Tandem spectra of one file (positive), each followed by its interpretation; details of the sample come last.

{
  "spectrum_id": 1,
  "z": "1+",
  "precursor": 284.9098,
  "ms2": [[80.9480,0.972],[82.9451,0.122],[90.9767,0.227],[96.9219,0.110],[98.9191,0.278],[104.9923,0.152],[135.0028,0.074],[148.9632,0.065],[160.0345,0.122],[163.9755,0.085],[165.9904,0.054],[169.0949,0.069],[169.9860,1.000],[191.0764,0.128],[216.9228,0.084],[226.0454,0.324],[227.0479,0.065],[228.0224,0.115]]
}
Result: Reads as inorganic or metal-containing ion. Confidence 0.80. RT 0.3 min.

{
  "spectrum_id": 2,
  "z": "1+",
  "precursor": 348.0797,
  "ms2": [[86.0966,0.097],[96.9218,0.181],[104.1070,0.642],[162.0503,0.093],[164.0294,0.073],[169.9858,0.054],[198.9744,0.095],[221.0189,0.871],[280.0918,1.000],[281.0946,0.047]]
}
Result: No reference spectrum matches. No confident formula. Fragments with one fitting formula: 104.1070 C5H14NO+, 86.0966 C5H12N+. Possible markers: 104.1070 (choline). RT 0.3 min.

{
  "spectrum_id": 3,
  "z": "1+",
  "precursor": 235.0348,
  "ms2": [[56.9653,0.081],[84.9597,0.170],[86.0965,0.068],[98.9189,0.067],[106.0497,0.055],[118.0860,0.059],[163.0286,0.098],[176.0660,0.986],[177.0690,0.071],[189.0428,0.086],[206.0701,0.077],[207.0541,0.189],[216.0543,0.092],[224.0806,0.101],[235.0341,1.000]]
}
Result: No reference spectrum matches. No confident formula. RT 0.4 min.

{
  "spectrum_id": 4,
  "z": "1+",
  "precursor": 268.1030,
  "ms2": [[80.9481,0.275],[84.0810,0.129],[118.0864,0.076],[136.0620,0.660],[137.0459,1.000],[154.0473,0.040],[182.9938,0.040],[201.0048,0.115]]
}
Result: Likely Adenosine, Nc1ncnc2c1ncn2C1OC(CO)C(O)C1O (C10H13N5O4, [M+H]+). Likely class: Purine nucleosides. Confidence 0.73. RT 0.4 min.
Assigned peaks: 137.0459 = C5H5N4O+; 136.0620 = C5H6N5+ protonated adenine; 84.0810 = C5H10N+
Possible structures for C10H13N5O4 [M+H]+ (probability): Adenosine, Nc1ncnc2c1ncn2C1OC(CO)C(O)C1O: 73%; none of these: 27%

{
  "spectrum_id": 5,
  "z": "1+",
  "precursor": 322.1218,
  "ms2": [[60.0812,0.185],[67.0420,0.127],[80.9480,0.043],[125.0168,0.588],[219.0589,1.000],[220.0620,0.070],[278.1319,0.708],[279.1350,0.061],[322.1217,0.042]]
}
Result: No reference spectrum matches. Formula candidates: C15H20N3O3S+ (78% of fragment height). If right, neutral C15H19N3O3S, [M+H]+. If C15H20N3O3S+: fragments: 278.1319 C14H20N3OS+, 219.0589 C11H11N2OS+, 125.0168 C5H5N2S+, 60.0812 C3H10N+. Mass differences fit CO2 to 278.1319. RT 0.4 min.

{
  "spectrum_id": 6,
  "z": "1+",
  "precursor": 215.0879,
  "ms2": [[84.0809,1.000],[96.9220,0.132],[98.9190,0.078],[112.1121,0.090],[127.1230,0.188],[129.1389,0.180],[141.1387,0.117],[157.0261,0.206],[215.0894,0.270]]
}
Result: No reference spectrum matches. No confident formula. RT 0.2 min.

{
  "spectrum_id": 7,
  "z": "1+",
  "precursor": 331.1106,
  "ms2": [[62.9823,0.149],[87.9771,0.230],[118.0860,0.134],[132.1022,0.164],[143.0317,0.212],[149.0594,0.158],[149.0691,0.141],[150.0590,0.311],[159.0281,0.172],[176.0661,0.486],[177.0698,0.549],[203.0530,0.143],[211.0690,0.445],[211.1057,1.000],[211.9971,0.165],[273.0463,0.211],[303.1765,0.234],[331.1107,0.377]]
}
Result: C11H20N2NaO8+; most likely C11H20N2O8 as [M+Na]+. No structure assigned. This scan alone may not settle the call. Confidence 0.87. RT 0.4 min.
Assigned peaks: 331.1107 = C11H20N2NaO8+ precursor; 211.1057 = C8H16N2NaO3+; 211.0690 = C7H12N2NaO4+; 203.0530 = C6H12NaO6+; 159.0281 = C6H7O5+; 149.0691 = C6H10N2NaO+; 149.0594 = C9H9O2+; 143.0317 = C4H8NaO4+; 132.1022 = C6H14NO2+; 118.0860 = C5H12NO2+
Possible structures for C11H20N2O8 [M+Na]+ (probability): NC(=O)CCC(NC(C=O)C(O)C(O)C(O)CO)C(=O)O (in silico): 11%; NC(CCC(=O)NC(C=O)C(O)C(O)C(O)CO)C(=O)O: 3%; none of these: 86%

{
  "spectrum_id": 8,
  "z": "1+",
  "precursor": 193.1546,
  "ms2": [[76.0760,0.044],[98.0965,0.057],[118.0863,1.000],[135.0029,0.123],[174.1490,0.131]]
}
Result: Ion formula probably C8H21N2O3+. Another ion of the same compound would help confirm this. Confidence 0.87. RT 0.3 min.
Assigned peaks: 118.0863 = C5H12NO2+ loss of C3H9NO; 98.0965 = C6H12N+ loss of C2H9NO3; 76.0760 = C3H10NO+

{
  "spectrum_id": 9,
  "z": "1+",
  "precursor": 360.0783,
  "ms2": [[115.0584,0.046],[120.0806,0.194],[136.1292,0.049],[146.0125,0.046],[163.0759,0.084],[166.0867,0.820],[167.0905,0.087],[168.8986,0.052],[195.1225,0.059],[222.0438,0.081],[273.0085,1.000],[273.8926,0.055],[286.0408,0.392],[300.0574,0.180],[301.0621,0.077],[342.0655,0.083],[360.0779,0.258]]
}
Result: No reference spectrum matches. No confident formula. Mass differences fit C2H4O2 to 300.0574. Fragments with one fitting formula: 120.0806 C8H10N+. Possible markers: 120.0806 (phenylalanine immonium). RT 0.5 min.

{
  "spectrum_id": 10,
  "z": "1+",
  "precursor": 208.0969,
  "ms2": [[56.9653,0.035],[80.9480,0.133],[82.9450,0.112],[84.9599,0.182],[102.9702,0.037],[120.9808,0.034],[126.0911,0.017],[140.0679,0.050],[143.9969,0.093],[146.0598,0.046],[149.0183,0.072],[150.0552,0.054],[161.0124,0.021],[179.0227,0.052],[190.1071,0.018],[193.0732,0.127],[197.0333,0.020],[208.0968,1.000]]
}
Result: Ion formula probably C11H14NO3+. RT 0.4 min.

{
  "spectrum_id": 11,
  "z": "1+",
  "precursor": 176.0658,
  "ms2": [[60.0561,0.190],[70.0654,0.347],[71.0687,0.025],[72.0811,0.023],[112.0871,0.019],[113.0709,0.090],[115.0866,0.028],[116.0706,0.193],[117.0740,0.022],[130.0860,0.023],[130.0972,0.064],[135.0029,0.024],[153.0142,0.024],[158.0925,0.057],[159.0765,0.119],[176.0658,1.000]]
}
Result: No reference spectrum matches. No confident formula. Fragments with one fitting formula: 113.0709 C5H9N2O+. RT 0.4 min.

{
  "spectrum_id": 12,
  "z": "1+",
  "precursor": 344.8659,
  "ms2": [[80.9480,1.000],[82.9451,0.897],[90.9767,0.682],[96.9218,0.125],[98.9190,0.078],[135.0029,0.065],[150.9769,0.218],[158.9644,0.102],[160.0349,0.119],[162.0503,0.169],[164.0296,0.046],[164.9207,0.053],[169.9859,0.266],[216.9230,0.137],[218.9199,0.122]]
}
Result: Reads as inorganic or metal-containing ion. Confidence 0.80. RT 0.3 min.

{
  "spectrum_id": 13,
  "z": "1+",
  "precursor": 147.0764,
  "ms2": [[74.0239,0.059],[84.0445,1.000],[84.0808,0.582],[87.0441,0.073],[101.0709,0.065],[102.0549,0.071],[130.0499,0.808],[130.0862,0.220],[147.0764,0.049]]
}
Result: Likely Glutamine, NC(=O)CCC(N)C(=O)O (C5H10N2O3, [M+H]+). Likely class: Carboxylic acids and derivatives. Confidence 0.89. RT 0.3 min.
Assigned peaks: 147.0764 = C5H11N2O3+ precursor; 130.0499 = C5H8NO3+ loss of NH3; 102.0549 = C4H8NO2+ loss of CH3NO; 101.0709 = C4H9N2O+ loss of CH2O2; 87.0441 = C4H7O2+ loss of CH4N2O; 84.0445 = C4H6NO+ loss of CH5NO2; 74.0239 = C2H4NO2+ loss of C3H7NO
Possible structures for C5H10N2O3 [M+H]+ (probability): Glutamine, NC(=O)CCC(N)C(=O)O: 89%; none of these: 11%

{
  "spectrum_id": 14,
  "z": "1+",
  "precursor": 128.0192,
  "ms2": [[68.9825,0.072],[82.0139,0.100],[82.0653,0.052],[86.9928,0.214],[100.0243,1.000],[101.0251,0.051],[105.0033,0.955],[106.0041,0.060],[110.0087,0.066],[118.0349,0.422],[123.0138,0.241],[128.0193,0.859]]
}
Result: Probably not a sample metabolite as such: magnesium adduct ion, MgC3H6NO3+. Confidence 0.73. RT 0.2 min.

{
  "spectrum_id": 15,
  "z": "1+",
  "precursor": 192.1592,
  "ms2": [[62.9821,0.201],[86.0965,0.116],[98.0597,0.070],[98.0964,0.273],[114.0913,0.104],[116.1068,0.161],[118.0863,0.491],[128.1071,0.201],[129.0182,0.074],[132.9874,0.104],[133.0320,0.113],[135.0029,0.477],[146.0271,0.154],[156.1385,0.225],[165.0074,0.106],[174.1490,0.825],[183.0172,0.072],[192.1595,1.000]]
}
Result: Tentatively Triisopropanolamine, CC(O)CN(CC(C)O)CC(C)O (C9H21NO3, [M+H]+). Confidence 0.56. RT 0.4 min.
Assigned peaks: 192.1595 = C9H22NO3+ precursor; 174.1490 = C9H20NO2+ loss of H2O; 156.1385 = C9H18NO+ loss of 2 H2O; 128.1071 = C7H14NO+ loss of C2H8O2; 118.0863 = C5H12NO2+ loss of C4H10O; 116.1068 = C6H14NO+ loss of C3H8O2; 114.0913 = C6H12NO+ loss of C3H10O2; 98.0964 = C6H12N+ loss of C3H10O3; 98.0597 = C5H8NO+ loss of C4H14O2; 86.0965 = C5H12N+
Possible structures for C9H21NO3 [M+H]+ (probability): Triisopropanolamine, CC(O)CN(CC(C)O)CC(C)O: 56%; none of these: 44%
